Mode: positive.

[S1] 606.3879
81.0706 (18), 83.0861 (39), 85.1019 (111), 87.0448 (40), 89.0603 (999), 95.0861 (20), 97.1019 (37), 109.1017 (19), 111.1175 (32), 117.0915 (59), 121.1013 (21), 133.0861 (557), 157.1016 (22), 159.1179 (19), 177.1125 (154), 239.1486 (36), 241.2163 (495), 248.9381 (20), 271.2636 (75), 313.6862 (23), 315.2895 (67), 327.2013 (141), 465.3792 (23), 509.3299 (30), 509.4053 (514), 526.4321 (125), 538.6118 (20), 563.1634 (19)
C27H60NO11S+; most likely C27H56O11S as [M+NH4]+. No structure assigned. Likely class: Organic sulfuric acids and derivatives. (p = 0.90). Observed at 721 s.
Peaks:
85.1019 = C6H13+
87.0448 = C4H7O2+
89.0603 = C4H9O2+
117.0915 = C6H13O2+
177.1125 = C8H17O4+
241.2163 = C15H29O2+
271.2636 = C17H35O2+
315.2895 = C19H39O3+
327.2013 = C18H31O3S+
509.4053 = C27H57O8+ (H3NO3S lost)
Ranked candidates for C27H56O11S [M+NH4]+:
CCCCCCCCCCCCCOCCOCCOCCOCCOCCOCCOCCOS(=O)(=O)O, p=47%
other, p=53%

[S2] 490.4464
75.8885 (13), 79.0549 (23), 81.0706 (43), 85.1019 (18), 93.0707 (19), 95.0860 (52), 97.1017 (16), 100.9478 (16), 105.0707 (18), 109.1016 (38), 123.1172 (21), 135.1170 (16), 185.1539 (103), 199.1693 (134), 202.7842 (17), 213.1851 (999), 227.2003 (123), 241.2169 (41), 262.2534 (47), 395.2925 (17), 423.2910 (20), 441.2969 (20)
Formula candidates: C28H60NO5+, score 0.75. If right, neutral C28H56O5, [M+NH4]+. Under C28H60NO5+: assigned ions: 262.2534 C18H32N+, 241.2169 C15H29O2+, 213.1851 C13H25O2+, 199.1693 C12H23O2+, 185.1539 C11H21O2+, 95.0860 C7H11+, 81.0706 C6H9+. Observed at 677 s.

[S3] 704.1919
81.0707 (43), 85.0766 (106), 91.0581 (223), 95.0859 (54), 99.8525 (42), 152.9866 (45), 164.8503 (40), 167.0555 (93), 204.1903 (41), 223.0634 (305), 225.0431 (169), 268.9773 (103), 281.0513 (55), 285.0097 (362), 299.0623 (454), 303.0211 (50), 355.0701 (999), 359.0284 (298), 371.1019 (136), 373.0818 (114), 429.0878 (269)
Reads as siloxane background ion. (p = 0.95). Observed at 675 s.

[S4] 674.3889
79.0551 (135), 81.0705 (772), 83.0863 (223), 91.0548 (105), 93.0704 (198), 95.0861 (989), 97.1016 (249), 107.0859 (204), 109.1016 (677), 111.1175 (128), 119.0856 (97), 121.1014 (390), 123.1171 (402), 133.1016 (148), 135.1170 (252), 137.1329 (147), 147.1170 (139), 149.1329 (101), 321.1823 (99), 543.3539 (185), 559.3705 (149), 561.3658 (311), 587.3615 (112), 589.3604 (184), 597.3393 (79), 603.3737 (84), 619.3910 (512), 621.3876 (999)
Small ions: 149.1329 C11H17+, 147.1170 C11H15+, 137.1329 C10H17+, 135.1170 C10H15+, 123.1171 C9H15+, 121.1014 C9H13+, 119.0856 C9H11+, 111.1175 C8H15+, 109.1016 C8H13+, 107.0859 C8H11+, 97.1016 C7H13+, 95.0861 C7H11+, 93.0704 C7H9+, 91.0548 C7H7+, 83.0863 C6H11+, 81.0705 C6H9+, 79.0551 C6H7+. Observed at 676 s.

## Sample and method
Acquired on: Q Exactive
Preparation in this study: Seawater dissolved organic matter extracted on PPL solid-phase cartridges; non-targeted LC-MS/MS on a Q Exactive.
Run details: run type: pooled QC
Dataset: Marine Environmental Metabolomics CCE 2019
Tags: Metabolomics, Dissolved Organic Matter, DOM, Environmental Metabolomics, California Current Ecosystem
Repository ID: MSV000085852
